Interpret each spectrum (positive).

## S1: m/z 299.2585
79.0545 154 C6H7+
81.0685 405 C6H9+
83.0835 685
95.0849 394 C7H11+
97.1018 619 C7H13+
98.1070 165
107.0872 171 C8H11+
109.0998 388 C8H13+
111.0840 151
111.1143 451
119.0855 135 C9H11+
121.1023 371 C9H13+
123.1216 206
125.0929 149
125.1303 135
133.0982 322
135.1179 344 C10H15+
137.0973 292 C9H13O+
139.1116 237 C9H15O+
147.1179 360 C11H15+
149.1386 149
161.1310 135 C12H17+
163.1491 198 C12H19+
165.1297 195
165.1624 231 C12H21+
179.1430 154
189.1561 140
203.1807 206 C15H23+
245.2240 405 C18H29+
246.2290 146
263.2357 944 C18H31O+
264.2429 209
281.2510 999
282.2506 418
282.2750 201
284.2998 132
Result: The ion is C18H35O3+. It comes off at 352 s.

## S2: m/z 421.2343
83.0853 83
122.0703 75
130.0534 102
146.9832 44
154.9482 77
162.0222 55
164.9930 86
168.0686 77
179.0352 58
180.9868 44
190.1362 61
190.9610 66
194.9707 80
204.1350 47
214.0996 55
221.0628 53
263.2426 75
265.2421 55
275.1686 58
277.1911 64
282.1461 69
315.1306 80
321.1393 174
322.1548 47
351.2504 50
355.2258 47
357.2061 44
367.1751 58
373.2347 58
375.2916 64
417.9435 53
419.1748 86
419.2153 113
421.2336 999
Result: The ion is C18H39NaO7P+. A better scan would help confirm this. It comes off at 357 s.

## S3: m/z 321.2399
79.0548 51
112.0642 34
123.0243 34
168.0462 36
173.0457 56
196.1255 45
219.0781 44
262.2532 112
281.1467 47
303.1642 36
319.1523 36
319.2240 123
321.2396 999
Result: Tentative composition C20H33O3+. A better scan would help confirm this. It comes off at 352 s.

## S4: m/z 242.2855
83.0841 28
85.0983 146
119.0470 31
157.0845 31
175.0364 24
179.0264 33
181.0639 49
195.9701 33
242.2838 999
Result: Tentative composition C16H36N+. It comes off at 352 s.

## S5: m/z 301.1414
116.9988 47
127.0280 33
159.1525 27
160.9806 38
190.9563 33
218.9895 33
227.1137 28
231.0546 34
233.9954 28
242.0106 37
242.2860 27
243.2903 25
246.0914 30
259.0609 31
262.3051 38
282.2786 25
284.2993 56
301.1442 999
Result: Tentative composition C16H22NaO4+. A better scan would help confirm this. It comes off at 365 s.

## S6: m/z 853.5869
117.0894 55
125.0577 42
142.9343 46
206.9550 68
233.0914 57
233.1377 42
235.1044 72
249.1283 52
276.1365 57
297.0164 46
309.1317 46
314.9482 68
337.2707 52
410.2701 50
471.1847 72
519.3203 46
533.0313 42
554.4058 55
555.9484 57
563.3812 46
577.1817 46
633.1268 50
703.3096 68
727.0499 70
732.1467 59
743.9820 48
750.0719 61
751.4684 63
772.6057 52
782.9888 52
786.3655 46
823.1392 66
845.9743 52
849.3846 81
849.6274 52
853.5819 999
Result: The ion is C42H86NaO15+. This ion alone may not settle the call. It comes off at 357 s.

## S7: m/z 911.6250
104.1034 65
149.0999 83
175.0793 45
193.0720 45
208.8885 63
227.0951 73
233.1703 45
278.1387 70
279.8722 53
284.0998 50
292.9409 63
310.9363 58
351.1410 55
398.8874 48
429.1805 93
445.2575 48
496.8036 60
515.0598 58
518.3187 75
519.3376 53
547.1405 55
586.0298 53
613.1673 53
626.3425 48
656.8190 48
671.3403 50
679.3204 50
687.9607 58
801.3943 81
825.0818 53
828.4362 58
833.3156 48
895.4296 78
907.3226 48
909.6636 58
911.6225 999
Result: The ion is C45H92NaO16+. This ion alone may not settle the call. It comes off at 371 s.

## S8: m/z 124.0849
83.0601 29 C4H7N2+
102.9717 23
124.0864 999 precursor
Result: Tentative composition C6H10N3+. It comes off at 352 s.

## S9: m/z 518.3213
104.1069 286 C5H14NO+
105.1083 32
106.1112 59
124.9990 66
127.0457 55
136.0434 47
140.0682 40 C5H11NNaO2+
146.9852 55 C4H4O4P+
174.0547 51 C10H8NO2+
184.0738 435
185.0723 39
221.9409 32
260.3128 35
262.2440 34
264.9282 47
283.0337 34
283.1149 48
313.2759 80 C19H37O3+
314.2698 39 C18H36NO3+
330.9188 37
347.1720 34
416.2282 43
419.2399 34
433.2300 47 C19H39NaO7P+
459.2490 507 C21H41NaO7P+
460.2616 96
475.2208 59
480.3598 58
482.3147 39
504.3462 43
505.4411 43
515.2720 47
515.3251 149
516.1126 34
516.3298 141
518.3228 999 precursor
Result: Probably LPC 16:0, C24H50NO7P, as [M+Na]+. It comes off at 366 s.

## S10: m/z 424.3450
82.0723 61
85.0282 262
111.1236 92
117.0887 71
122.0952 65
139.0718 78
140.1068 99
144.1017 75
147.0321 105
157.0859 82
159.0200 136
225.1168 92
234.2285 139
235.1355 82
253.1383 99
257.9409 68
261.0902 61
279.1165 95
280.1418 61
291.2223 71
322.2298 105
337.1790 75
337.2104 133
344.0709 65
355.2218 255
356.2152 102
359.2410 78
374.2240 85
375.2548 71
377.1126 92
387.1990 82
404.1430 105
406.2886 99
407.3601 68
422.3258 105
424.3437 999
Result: Tentative composition C25H46NO4+. A better scan would help confirm this. It comes off at 361 s.

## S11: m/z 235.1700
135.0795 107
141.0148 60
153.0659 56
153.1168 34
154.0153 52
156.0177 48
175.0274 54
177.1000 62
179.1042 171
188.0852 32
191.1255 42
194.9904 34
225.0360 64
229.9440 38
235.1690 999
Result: Tentative composition C15H23O2+. A better scan would help confirm this. It comes off at 345 s.

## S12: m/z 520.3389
86.0940 37
104.1055 213 C5H14NO+
105.1101 74
125.0003 61 C2H6O4P+
134.0353 30
137.0563 18
151.0133 21
165.0923 17
166.0654 20
177.1610 21
184.0376 17
184.0735 999 C5H15NO4P+
185.0766 90
186.0745 42 C8H12NO4+
218.9701 24
237.0882 16
240.1055 24
241.1953 21
258.1104 15
267.9981 19
284.7843 28
299.0740 19
331.0378 17
337.2689 29
347.9932 16
359.8188 17
374.0158 22
401.8062 19
433.1933 16
442.8459 15
450.6946 19
461.6597 18
502.3412 22
517.3453 17
518.3964 15
520.3422 892 precursor
Result: C26H51NO7P+; most likely C26H50NO7P as [M+H]+. No structure assigned. Likely class: Glycerophospholipids. It comes off at 350 s.

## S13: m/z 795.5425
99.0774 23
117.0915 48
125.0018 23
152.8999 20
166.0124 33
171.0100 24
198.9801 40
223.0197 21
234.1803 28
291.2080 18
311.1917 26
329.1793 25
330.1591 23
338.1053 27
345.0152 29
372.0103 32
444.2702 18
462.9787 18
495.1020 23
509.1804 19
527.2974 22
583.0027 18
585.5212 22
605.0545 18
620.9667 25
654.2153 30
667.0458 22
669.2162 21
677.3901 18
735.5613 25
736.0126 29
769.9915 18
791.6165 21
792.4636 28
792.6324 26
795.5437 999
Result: Tentative composition C39H80NaO14+. This ion alone may not settle the call. It comes off at 340 s.

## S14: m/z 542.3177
84.0796 179 C5H10N+
98.9841 128
104.1057 999 C5H14NO+
135.0344 151
136.0071 201
144.1025 117 C7H14NO2+
162.1174 162
165.0923 134 C10H13O2+
168.9363 156
169.0988 139
181.0460 128 C7H10NaO4+
198.9668 100
212.1070 106
239.0850 100
290.8830 106
291.1538 117
292.9404 145
298.9347 190
340.2191 106
345.2402 139 C20H34NaO3+
379.1675 106
397.1807 139
398.3728 128
411.1953 123 C19H33NaO6P+
427.2218 145 C20H37NaO6P+
439.2420 246
459.1268 106
459.2223 100
483.2452 658 C23H41NaO7P+
484.2487 351 C22H40NNaO7P+
490.0154 123
511.1385 201
525.0888 117
525.4019 167
529.2496 151
539.3145 128
Result: A weak lead: LPC 18:2, C26H50NO7P, [M+Na]+. A better scan would help confirm this. It comes off at 351 s.

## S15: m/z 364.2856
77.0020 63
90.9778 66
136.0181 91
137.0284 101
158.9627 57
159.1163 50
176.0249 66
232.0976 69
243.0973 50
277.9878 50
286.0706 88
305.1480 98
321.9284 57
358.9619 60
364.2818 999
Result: The ion is C20H39NNaO3+. This ion alone may not settle the call. It comes off at 374 s.

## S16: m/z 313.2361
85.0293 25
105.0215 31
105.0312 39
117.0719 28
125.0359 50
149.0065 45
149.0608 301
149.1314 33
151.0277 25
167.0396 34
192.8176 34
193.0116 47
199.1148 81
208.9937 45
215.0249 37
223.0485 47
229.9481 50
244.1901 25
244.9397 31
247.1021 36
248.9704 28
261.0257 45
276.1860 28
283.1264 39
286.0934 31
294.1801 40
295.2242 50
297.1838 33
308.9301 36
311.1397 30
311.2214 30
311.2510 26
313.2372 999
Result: Tentative composition C18H33O4+. A better scan would help confirm this. It comes off at 331 s.

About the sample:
Organism or sample type: Homo sapiens
MS platform: impact
Study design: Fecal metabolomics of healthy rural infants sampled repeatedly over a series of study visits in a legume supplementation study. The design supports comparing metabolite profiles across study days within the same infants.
This injection: clinical group: healthy; time: day 12; material: feces; method: C18 reverse phase, ESI positive, Maxis Impact HD; extract: ethanol-water (9:1)
Data set: Malawi Legume Study
